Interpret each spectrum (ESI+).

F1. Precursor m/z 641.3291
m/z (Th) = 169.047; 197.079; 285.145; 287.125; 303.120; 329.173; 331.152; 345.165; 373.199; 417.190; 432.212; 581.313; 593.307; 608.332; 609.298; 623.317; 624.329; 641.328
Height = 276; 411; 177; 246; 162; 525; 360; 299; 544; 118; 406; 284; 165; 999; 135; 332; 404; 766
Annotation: No formula scored well. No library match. Retention 10.4 min.

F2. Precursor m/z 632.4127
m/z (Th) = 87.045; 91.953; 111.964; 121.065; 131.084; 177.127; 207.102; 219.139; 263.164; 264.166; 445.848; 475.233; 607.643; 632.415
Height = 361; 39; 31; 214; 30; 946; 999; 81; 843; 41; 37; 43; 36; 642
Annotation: Main product ions: 263.164 C16H23O3+, 207.102 C12H15O3+, 177.127 C12H17O+. Likely formula C36H54O8 ([M+NH4]+, ion C36H58NO8+). Estimated probability 0.74. Retention 10.6 min.
Ranked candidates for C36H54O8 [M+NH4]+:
  Cc1cc(CCC(=O)OCCOCCCCOCCOC(=O)CCc2cc(C)c(O)c(C(C)(C)C)c2)cc(C(C)(C)C)c1O (in silico) (0.16)
  not listed (0.84)

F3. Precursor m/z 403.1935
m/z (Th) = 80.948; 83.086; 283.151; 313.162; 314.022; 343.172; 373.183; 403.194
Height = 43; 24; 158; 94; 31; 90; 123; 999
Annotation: Precursor loses C2H4O2 to 343.172. Assigned ions: 343.172 C15H28NaO7+, 313.162 C14H26NaO6+, 283.151 C13H24NaO5+, 83.086 C6H11+. Ion formula probably C17H32NaO9+. Estimated probability 0.70. Retention 10.2 min.

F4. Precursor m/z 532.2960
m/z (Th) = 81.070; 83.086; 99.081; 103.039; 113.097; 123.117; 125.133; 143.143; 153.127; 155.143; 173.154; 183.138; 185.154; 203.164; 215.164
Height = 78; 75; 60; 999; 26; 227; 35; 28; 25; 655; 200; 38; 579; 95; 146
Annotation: Fragments with one fitting formula: 123.117 C9H15+, 103.039 C4H7O3+, 99.081 C6H11O+, 83.086 C6H11+, 81.070 C6H9+. Tentative formulas, best first: C22H46NO13+ 0.45. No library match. Retention 10.4 min.

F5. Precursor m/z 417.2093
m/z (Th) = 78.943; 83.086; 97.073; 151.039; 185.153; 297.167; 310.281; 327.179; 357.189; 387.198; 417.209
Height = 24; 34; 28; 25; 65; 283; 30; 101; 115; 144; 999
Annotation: Precursor loses C2H4O2 to 357.189. Likely formula C18H34O9 ([M+Na]+, ion C18H34NaO9+). Another ion of the same compound would help confirm this. Estimated probability 0.89. Retention 10.3 min.

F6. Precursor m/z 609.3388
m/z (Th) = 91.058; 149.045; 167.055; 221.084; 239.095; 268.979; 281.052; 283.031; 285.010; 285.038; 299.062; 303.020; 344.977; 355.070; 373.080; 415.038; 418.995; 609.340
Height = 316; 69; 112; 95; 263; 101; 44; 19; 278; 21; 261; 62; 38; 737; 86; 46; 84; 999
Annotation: The ion is C34H50NaO8+. Another ion of the same compound would help confirm this. Much of the strong signal is not assigned to this ion. Retention 11.6 min.

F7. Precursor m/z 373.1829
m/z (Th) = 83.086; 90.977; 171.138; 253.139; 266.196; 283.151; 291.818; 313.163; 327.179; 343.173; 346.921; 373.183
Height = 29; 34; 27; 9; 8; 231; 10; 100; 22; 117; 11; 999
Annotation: Precursor loses CH2O to 343.173, C2H4O2 to 313.163. Fragments: 343.173 C15H28NaO7+, 313.163 C14H26NaO6+, 283.151 C13H24NaO5+. Likely formula C16H30O8 ([M+Na]+, ion C16H30NaO8+). Estimated probability 0.82. Retention 10.2 min.

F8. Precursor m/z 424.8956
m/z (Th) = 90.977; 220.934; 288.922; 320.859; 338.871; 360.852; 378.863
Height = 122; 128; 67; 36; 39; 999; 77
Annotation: Likely inorganic or metal-containing ion. Estimated probability 0.80. Retention 0.6 min.

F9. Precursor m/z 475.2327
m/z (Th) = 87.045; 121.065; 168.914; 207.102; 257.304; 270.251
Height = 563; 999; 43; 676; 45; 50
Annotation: Fragment formulas: 207.102 C12H15O3+, 121.065 C8H9O+, 87.045 C4H7O2+. Ion formula probably C26H35O8+. Estimated probability 0.65. Retention 10.7 min.
Ranked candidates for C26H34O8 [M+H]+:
  Cc1cc(CCC(=O)OCCOCCOCCOC(=O)CCc2ccc(O)c(C)c2)ccc1O (0.23)
  COc1ccc(CCC(=O)OCCOCCOCCOC(=O)CCc2ccc(OC)cc2)cc1 (in silico) (0.05)
  not listed (0.72)

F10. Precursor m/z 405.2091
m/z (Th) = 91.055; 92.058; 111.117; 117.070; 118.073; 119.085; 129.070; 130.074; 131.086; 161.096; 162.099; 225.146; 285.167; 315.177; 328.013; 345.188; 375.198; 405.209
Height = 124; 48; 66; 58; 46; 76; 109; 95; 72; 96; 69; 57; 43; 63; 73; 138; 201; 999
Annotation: Precursor loses C6H12O6 to 225.146. Fragments with one fitting formula: 131.086 C10H11+, 129.070 C10H9+, 119.085 C9H11+, 117.070 C9H9+, 111.117 C8H15+, 91.055 C7H7+. Possible markers: 91.055 (benzyl or tropylium). No formula scored well. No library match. Retention 10.5 min.

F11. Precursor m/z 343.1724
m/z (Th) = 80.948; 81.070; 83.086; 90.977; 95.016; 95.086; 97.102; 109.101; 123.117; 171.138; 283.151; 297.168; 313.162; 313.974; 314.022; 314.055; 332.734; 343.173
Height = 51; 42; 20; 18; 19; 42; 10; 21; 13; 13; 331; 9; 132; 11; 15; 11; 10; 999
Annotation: Precursor loses CH2O to 313.162, C2H4O2 to 283.151. Likely formula C15H28O7 ([M+Na]+, ion C15H28NaO7+). Another ion of the same compound would help confirm this. Estimated probability 0.81. Retention 10.2 min.

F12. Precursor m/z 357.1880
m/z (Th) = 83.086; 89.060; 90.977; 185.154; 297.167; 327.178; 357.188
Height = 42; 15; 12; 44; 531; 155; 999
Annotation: Precursor loses CH2O to 327.178, C2H4O2 to 297.167. Likely formula C16H30O7 ([M+Na]+, ion C16H30NaO7+). Estimated probability 0.74. Retention 10.3 min.

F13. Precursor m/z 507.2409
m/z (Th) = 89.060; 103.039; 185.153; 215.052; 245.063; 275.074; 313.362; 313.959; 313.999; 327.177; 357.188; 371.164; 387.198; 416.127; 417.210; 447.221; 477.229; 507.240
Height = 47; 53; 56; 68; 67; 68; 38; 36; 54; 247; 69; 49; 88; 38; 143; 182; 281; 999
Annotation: Precursor loses C2H4O2 to 447.221, C6H12O6 to 327.177. The ion is C21H40NaO12+. Another ion of the same compound would help confirm this. Retention 10.4 min.

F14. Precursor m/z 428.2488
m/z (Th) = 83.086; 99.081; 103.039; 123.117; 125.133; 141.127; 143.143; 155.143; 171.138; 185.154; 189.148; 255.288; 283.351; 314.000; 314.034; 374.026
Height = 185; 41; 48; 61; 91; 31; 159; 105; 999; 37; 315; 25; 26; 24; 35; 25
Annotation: Tentative formulas, best first: C18H38NO10+ 0.82. Top candidate: [M+NH4]+ of C18H34O10. If C18H38NO10+: main product ions: 189.148 C10H21O3+, 171.138 C10H19O2+, 143.143 C9H19O+, 83.086 C6H11+. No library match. Retention 10.2 min.

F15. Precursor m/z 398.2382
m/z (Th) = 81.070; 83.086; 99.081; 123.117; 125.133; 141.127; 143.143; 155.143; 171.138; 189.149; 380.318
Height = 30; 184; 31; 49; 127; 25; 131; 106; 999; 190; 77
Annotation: Assigned ions: 189.149 C10H21O3+, 171.138 C10H19O2+, 83.086 C6H11+. Ion formula probably C17H36NO9+. Estimated probability 0.60. Retention 10.2 min.

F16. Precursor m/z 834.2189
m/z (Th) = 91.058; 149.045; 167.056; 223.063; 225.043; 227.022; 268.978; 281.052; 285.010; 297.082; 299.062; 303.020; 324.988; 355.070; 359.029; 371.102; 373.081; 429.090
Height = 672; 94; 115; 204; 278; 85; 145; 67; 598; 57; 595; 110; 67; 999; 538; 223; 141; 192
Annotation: Likely siloxane background ion. Estimated probability 0.95. Retention 13.0 min.

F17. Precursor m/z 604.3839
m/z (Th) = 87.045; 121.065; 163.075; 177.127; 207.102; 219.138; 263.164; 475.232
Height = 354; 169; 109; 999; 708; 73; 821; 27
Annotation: Main product ions: 263.164 C16H23O3+, 207.102 C12H15O3+, 177.127 C12H17O+, 163.075 C10H11O2+, 121.065 C8H9O+, 87.045 C4H7O2+. Likely Cc1cc(CCC(=O)OCCOCCOCCOC(=O)CCc2cc(C)c(O)c(C(C)(C)C)c2)cc(C(C)(C)C)c1O (C34H50O8, [M+NH4]+). Likely class: Benzene and substituted derivatives. Estimated probability 0.85. Retention 11.5 min.
Ranked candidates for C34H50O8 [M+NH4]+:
  Cc1cc(CCC(=O)OCCOCCOCCOC(=O)CCc2cc(C)c(O)c(C(C)(C)C)c2)cc(C(C)(C)C)c1O (0.85)
  not listed (0.15)

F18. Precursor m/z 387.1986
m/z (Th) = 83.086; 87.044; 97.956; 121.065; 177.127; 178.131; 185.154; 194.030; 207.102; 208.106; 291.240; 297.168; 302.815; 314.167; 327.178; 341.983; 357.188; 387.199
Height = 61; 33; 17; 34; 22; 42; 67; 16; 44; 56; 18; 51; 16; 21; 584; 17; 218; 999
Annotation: Precursor loses CH2O to 357.188, C2H4O2 to 327.178. Fragments: 357.188 C16H30NaO7+, 327.178 C15H28NaO6+, 185.154 C11H21O2+. Ion formula probably C17H32NaO8+. Estimated probability 0.70. Retention 10.4 min.

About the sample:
Acquired on: Q Exactive
Study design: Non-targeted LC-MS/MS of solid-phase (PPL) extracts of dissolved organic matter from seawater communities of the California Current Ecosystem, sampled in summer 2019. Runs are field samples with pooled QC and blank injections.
Run type: blank
Data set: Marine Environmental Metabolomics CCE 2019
